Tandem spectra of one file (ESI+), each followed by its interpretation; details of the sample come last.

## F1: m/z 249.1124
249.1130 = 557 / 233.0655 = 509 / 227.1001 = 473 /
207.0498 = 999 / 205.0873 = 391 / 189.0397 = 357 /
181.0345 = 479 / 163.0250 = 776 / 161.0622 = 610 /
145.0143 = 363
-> Composition C14H17O4+; not identified further. A better scan would help confirm this. Much of the strong signal is not assigned to this ion. Retention time: 3.1 min.

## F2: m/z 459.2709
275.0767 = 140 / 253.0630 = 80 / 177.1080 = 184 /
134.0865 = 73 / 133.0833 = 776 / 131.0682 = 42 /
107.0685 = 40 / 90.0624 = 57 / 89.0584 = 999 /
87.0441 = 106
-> Small ions: 89.0584 C4H9O2+, 87.0441 C4H7O2+. Often a marker: 89.0584 (polyethylene glycol unit); isomers are possible. Retention time: 3.1 min.

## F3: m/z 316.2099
316.2093 = 329 [C16H30NO5+ (precursor)] / 266.9493 = 115 / 250.9357 = 140 /
222.9445 = 107 / 152.9732 = 99 / 149.0591 = 888 [C9H9O2+] /
128.1061 = 87 [C7H14NO+] / 123.1166 = 251 [C9H15+] / 105.0328 = 272 [C7H5O+] /
102.0905 = 999 [C5H12NO+]
-> Tentatively the lipid CAR 9:1;O (C16H29NO5, [M+H]+). A better scan would help confirm this. Confidence 0.59. Retention time: 2.3 min.

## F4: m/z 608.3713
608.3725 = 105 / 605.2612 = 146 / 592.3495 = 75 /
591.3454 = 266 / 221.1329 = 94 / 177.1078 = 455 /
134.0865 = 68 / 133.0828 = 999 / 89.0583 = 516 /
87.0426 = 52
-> Mass differences fit NH3 to 591.3454. Small ions: 89.0583 C4H9O2+, 87.0426 C4H7O2+. Often a marker: 89.0583 (polyethylene glycol unit); isomers are possible. Retention time: 3.3 min.

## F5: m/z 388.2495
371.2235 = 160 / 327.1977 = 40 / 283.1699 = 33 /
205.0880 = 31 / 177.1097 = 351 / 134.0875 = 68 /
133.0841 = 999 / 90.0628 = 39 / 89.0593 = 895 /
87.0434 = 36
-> Mass differences fit NH3 to 371.2235. Small ions: 89.0593 C4H9O2+. Often a marker: 89.0593 (polyethylene glycol unit); isomers are possible. Retention time: 2.8 min.

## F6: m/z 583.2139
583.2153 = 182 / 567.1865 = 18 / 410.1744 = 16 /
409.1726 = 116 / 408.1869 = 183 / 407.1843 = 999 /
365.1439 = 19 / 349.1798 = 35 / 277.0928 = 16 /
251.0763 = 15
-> Candidate ion formulas, none certain: C29H36NaO11+ 0.19. Mass differences fit C6H8O6 to 407.1843. Retention time: 2.7 min.

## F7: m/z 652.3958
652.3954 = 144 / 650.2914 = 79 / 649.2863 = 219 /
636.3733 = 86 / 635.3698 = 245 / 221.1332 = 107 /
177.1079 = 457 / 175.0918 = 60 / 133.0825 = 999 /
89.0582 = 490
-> Mass differences fit NH3 to 635.3698. Small ions: 89.0582 C4H9O2+. Often a marker: 89.0582 (polyethylene glycol unit); isomers are possible. Retention time: 3.4 min.

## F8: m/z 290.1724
193.0735 = 73 / 183.0789 = 258 / 165.0685 = 362 /
156.0871 = 125 / 155.0842 = 999 [C12H11+] / 154.0760 = 79 /
153.0685 = 191 [C12H9+] / 141.0685 = 60 [C11H9+] / 129.0688 = 59 [C10H9+] /
115.0530 = 57 [C9H7+]
-> Best ion formula, uncertain: C17H24NO3+. Confidence 0.89. Retention time: 2.3 min.

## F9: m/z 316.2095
316.2086 = 351 [C16H30NO5+ (precursor)] / 250.9371 = 101 / 232.9235 = 93 /
149.0579 = 572 / 128.1056 = 142 [C7H14NO+] / 123.1151 = 341 [C9H15+] /
115.0378 = 103 [C5H7O3+] / 105.0331 = 258 [C7H5O+] / 102.0908 = 999 [C5H12NO+] /
81.0701 = 99 [C6H9+]
-> Tentatively the lipid CAR 9:1;O (C16H29NO5, [M+H]+). A better scan would help confirm this. Confidence 0.61. Retention time: 2.3 min.

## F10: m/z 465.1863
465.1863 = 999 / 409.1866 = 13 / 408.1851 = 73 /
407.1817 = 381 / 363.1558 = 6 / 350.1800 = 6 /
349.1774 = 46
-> Candidate ion formulas, none certain: C22H29N2O9+ 0.08. Retention time: 3.0 min.

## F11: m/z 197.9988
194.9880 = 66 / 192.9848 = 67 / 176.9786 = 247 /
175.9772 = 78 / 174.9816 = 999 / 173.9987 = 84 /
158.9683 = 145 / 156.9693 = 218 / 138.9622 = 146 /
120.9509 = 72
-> Likely inorganic or metal-containing ion. Confidence 0.80. Retention time: 2.0 min.

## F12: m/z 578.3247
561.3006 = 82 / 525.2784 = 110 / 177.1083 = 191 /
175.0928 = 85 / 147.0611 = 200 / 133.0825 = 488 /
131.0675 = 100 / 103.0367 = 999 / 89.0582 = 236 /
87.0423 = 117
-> Small ions: 89.0582 C4H9O2+, 87.0423 C4H7O2+. Often a marker: 89.0582 (polyethylene glycol unit); isomers are possible. Retention time: 3.3 min.

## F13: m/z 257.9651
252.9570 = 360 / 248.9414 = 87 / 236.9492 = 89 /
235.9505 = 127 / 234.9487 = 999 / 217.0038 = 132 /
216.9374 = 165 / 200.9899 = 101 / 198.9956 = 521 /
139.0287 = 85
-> Likely inorganic or metal-containing ion. Confidence 0.80. Retention time: 2.0 min.

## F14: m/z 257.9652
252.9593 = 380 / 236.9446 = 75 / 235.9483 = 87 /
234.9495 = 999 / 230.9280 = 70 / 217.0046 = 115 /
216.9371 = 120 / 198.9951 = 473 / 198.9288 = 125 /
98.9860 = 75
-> Likely inorganic or metal-containing ion. Confidence 0.80. Retention time: 2.1 min.

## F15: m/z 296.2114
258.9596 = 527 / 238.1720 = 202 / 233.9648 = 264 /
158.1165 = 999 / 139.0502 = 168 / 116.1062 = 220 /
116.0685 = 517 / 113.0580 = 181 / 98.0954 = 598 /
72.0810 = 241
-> Small ions: 98.0954 C6H12N+, 72.0810 C4H10N+. Retention time: 2.7 min.

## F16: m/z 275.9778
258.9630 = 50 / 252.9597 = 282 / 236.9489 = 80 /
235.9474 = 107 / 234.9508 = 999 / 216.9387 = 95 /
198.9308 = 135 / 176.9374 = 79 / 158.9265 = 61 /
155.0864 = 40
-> Likely inorganic or metal-containing ion. Confidence 0.80. Retention time: 2.0 min.

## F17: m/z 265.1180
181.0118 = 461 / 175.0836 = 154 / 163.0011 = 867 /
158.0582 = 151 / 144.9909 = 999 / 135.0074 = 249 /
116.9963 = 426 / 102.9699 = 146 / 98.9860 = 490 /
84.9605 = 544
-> Best ion formula, uncertain: C13H17N2O4+. Much of the strong signal is not assigned to this ion. Retention time: 2.2 min.

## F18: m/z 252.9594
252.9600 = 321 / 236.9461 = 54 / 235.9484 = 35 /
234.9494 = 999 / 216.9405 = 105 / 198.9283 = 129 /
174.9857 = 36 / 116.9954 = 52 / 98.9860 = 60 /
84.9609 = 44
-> Likely inorganic or metal-containing ion. Confidence 0.80. Retention time: 2.1 min.

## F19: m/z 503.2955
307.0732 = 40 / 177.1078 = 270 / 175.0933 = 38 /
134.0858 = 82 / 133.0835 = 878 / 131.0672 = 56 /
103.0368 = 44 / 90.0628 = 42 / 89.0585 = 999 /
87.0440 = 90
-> Small ions: 89.0585 C4H9O2+, 87.0440 C4H7O2+. Often a marker: 89.0585 (polyethylene glycol unit); isomers are possible. Retention time: 3.2 min.

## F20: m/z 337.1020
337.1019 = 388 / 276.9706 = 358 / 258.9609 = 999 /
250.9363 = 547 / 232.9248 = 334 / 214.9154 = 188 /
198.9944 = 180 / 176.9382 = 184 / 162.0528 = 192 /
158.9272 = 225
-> Best ion formula, uncertain: C18H18NaO5+. This ion alone may not settle the call. Much of the strong signal is not assigned to this ion. Retention time: 2.3 min.

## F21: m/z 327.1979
320.0602 = 46 / 319.0548 = 80 / 303.0835 = 49 /
286.9267 = 46 / 267.0731 = 62 / 177.1100 = 103 /
151.0854 = 52 / 133.0844 = 468 [C6H13O3+] / 90.0625 = 55 /
89.0595 = 999 [C4H9O2+]
-> heptaethylene glycol, OCCOCCOCCOCCOCCOCCOCCO; C14H30O8, [M+H]+. No standard was run. A better scan would help confirm this. Confidence 0.92. Retention time: 2.5 min.
Ranked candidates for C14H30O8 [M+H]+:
0.92 heptaethylene glycol, OCCOCCOCCOCCOCCOCCOCCO
0.08 none of these

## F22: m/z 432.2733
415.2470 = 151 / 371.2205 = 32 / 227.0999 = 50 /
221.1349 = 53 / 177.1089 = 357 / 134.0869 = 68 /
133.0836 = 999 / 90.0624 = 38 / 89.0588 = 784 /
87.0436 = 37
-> Candidate ion formulas, none certain: C20H38N3O7+ 0.23. Mass differences fit NH3 to 415.2470. Small ions: 89.0588 C4H9O2+. Often a marker: 89.0588 (polyethylene glycol unit); isomers are possible. Retention time: 3.0 min.

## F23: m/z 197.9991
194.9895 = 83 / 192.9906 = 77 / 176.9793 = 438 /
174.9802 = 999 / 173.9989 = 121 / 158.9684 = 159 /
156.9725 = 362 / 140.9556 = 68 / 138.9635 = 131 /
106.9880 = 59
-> Likely inorganic or metal-containing ion. Confidence 0.80. Retention time: 2.2 min.

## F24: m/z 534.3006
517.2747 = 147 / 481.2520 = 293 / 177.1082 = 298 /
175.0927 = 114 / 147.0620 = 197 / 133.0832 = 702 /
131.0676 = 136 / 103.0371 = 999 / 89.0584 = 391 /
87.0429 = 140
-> Mass differences fit NH3 to 517.2747. Small ions: 89.0584 C4H9O2+, 87.0429 C4H7O2+. Often a marker: 89.0584 (polyethylene glycol unit); isomers are possible. Retention time: 3.2 min.

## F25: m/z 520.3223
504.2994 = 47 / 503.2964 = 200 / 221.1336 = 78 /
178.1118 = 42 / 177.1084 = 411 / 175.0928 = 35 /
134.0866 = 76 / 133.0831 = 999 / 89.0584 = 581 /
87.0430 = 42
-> Mass differences fit NH3 to 503.2964. Small ions: 89.0584 C4H9O2+. Often a marker: 89.0584 (polyethylene glycol unit); isomers are possible. Retention time: 3.2 min.

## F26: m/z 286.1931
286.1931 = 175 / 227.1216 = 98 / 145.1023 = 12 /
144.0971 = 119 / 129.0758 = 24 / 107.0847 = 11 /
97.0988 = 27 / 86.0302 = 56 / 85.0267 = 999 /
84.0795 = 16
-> Candidate ion formulas, none certain: C15H29NO2P+ 0.51; C17H24N3O+ 0.15; C14H28N3OS+ 0.08. If right, neutral C15H28NO2P, [M+H]+. Retention time: 3.6 min.

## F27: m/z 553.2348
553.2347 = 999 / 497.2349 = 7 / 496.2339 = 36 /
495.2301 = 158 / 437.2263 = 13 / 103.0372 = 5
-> Best ion formula, uncertain: C27H37O12+. This ion alone may not settle the call. Retention time: 3.2 min.

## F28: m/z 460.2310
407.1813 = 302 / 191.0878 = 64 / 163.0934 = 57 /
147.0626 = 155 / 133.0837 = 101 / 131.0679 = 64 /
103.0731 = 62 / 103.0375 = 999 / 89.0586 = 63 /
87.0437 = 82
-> Candidate ion formulas, none certain: C21H38N3O4S2+ 0.27; C20H34N3O9+ 0.19. Small ions: 103.0375 C4H7O3+, 89.0586 C4H9O2+, 87.0437 C4H7O2+. Retention time: 3.0 min.

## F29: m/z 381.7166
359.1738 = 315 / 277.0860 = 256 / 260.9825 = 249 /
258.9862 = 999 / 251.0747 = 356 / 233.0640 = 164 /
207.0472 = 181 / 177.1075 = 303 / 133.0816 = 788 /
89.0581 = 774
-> Small ions: 89.0581 C4H9O2+. Often a marker: 89.0581 (polyethylene glycol unit); isomers are possible. Retention time: 3.6 min.

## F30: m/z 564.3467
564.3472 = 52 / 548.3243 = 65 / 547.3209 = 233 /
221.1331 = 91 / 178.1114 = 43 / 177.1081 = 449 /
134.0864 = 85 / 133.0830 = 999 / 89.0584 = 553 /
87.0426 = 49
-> Mass differences fit NH3 to 547.3209. Small ions: 89.0584 C4H9O2+. Often a marker: 89.0584 (polyethylene glycol unit); isomers are possible. Retention time: 3.3 min.

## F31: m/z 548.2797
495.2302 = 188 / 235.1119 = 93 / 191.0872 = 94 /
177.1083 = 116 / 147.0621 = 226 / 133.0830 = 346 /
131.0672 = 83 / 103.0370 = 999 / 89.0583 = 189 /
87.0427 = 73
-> Small ions: 89.0583 C4H9O2+, 87.0427 C4H7O2+. Often a marker: 89.0583 (polyethylene glycol unit); isomers are possible. Retention time: 3.3 min.

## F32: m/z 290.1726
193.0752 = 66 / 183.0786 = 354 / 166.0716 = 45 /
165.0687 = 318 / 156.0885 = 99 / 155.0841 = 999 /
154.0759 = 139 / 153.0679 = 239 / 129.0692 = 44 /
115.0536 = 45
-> Best ion formula, uncertain: C17H24NO3+. Much of the strong signal is not assigned to this ion. Retention time: 2.2 min.

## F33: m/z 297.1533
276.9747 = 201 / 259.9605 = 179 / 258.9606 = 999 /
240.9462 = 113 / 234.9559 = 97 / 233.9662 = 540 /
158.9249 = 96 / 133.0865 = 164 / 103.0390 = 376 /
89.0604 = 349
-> Small ions: 89.0604 C4H9O2+. Often a marker: 89.0604 (polyethylene glycol unit); isomers are possible. Retention time: 1.8 min.

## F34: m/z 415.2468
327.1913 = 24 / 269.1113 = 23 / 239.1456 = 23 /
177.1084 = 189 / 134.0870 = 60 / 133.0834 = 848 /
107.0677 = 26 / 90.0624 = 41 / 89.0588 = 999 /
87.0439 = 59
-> Small ions: 89.0588 C4H9O2+, 87.0439 C4H7O2+. Often a marker: 89.0588 (polyethylene glycol unit); isomers are possible. Retention time: 3.0 min.

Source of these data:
Organism: Homo sapiens
Instrument: impact
Study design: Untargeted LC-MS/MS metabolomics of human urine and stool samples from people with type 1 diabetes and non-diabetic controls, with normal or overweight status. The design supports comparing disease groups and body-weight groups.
Run details: clinical group: type 1 diabetes; material: Urine; method: C18 RP-UHPLC, positive mode, Bruker Maxis Impact
Title: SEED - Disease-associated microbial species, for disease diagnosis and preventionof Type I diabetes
